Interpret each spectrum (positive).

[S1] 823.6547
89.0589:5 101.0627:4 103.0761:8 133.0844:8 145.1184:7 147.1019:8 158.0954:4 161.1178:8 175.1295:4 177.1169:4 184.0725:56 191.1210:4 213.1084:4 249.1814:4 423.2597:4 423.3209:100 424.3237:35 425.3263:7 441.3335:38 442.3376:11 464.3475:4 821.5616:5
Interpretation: Small ions: 103.0761 C5H11O2+, 89.0589 C4H9O2+. Elutes at 9.4 min.

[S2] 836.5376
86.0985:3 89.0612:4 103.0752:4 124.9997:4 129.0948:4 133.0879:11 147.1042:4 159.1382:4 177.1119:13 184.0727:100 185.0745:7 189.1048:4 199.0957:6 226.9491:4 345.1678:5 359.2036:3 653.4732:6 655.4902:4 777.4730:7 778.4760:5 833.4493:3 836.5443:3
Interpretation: Ion C46H79NO10P+, likely [M+H]+ of C46H78NO10P; structure open. Elutes at 9.5 min.
Annotated peaks: 836.5443 precursor; 777.4730 C43H70O10P+ (C3H9N lost); 199.0957 C10H15O4+; 159.1382 C9H19O2+; 103.0752 C5H11O2+

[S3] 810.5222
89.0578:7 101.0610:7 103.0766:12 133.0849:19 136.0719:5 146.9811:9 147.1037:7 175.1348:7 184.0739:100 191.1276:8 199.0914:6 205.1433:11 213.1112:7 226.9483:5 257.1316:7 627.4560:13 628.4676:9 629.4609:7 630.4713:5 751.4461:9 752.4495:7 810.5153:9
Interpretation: Probably PC 36:6;O2, C44H76NO10P, as [M+H]+. Elutes at 9.5 min.
Annotated peaks: 752.4495 C40H67NO10P+ (C4H10 lost); 213.1112 C11H17O4+; 205.1433 C10H21O4+; 191.1276 C9H19O4+; 103.0766 C5H11O2+; 101.0610 C5H9O2+

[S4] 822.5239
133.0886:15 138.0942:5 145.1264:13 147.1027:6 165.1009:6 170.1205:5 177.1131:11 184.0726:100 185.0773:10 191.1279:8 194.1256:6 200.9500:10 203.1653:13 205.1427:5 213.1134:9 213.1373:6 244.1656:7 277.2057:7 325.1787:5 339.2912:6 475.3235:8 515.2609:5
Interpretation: Probably PS 39:6, C45H76NO10P, as [M+H]+. Elutes at 9.5 min.
Annotated peaks: 339.2912 C21H39O3+; 213.1134 C11H17O4+; 205.1427 C10H21O4+; 203.1653 C11H23O3+; 191.1279 C9H19O4+; 147.1027 C7H15O3+

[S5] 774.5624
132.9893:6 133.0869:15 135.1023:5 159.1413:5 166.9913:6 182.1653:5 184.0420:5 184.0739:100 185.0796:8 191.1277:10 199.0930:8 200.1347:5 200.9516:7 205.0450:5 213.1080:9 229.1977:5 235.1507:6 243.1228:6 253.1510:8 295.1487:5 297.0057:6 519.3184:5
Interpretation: Ion C42H81NO9P+, likely [M+H]+ of C42H80NO9P; structure open. Elutes at 9.6 min.
Annotated peaks: 295.1487 C23H19+; 243.1228 C12H19O5+; 191.1277 C9H19O4+; 135.1023 C6H15O3+

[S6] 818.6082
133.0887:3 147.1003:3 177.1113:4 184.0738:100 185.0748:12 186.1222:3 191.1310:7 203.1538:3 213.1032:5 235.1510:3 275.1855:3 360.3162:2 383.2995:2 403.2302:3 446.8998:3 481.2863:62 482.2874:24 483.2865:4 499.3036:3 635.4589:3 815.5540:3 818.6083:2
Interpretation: Ion C48H85NO7P+, likely [M+H]+ of C48H84NO7P; structure open. This scan alone may not settle the call. Elutes at 9.7 min.

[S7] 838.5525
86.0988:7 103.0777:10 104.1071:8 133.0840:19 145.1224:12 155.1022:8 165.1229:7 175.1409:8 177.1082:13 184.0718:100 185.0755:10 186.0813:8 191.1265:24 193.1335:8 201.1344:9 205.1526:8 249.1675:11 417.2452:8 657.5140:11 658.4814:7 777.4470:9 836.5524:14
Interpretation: Small ions: 165.1229 C6H17N2O3+, 104.1071 C5H14NO+. Elutes at 9.8 min.

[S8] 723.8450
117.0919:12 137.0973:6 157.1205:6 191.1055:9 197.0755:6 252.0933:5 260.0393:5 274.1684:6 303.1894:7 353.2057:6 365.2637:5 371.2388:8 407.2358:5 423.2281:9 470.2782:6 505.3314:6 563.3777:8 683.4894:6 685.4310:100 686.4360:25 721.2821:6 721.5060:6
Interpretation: Small ions: 137.0973 C9H13O+, 117.0919 C6H13O2+. Elutes at 11.9 min.

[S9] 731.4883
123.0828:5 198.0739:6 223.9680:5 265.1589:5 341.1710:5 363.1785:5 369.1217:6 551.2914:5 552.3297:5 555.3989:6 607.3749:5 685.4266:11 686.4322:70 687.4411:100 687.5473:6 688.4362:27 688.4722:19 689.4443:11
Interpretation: Mass differences fit C3H6 to 689.4443, C2H7N to 686.4322. Elutes at 12.0 min.

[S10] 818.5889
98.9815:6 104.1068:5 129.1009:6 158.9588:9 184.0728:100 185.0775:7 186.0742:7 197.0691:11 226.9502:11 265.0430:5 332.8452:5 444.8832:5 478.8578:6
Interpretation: Ion C44H85NO10P+, likely [M+H]+ of C44H84NO10P; structure open. Elutes at 13.4 min.
Annotated peaks: 197.0691 C9H11NO4+•; 104.1068 C5H14NO+

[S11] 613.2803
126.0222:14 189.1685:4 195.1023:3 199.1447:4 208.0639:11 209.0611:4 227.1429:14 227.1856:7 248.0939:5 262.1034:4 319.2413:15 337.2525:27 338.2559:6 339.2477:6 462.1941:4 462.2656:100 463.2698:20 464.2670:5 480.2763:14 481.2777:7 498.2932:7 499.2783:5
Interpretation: [M+NH4]+ of C26H45NO10S2; a weak lead is 3-Sulfocholyltaurine, CC(CCC(=O)NCCS(=O)(=O)O)C1CCC2C3C(O)CC4CC(OS(=O)(=O)O)CCC4(C)C3CC(O)C12C or something close to it. Elutes at 13.5 min.
Chance of each structure for C26H45NO10S2 [M+NH4]+: 3-Sulfocholyltaurine, CC(CCC(=O)NCCS(=O)(=O)O)C1CCC2C3C(O)CC4CC(OS(=O)(=O)O)CCC4(C)C3CC(O)C12C: 0.14; CC(CCC(=O)NCCS(=O)(=O)O)C1CCC2C3C(OS(=O)(=O)O)CC4CC(O)CCC4(C)C3CC(O)C12C: 0.14; CC(CCC(=O)NCCS(=O)(=O)O)C1CCC2C3C(O)CC4CC(O)CCC4(C)C3CC(OS(=O)(=O)O)C12C (in silico): 0.03; none of these: 0.69
Annotated peaks: 499.2783 C23H47O7S2+ (C3H2N2O3 lost); 498.2932 C23H48NO6S2+ (C3HNO4 lost); 227.1429 C16H19O+; 208.0639 C7H14NO4S+; 126.0222 C2H8NO3S+

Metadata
Species: Mus musculus
MS platform: maXis 4G
Material: blood
Extract: methanol-water (7:3)
Treatment: vehicle
Data set: Bile acids gavage experiment
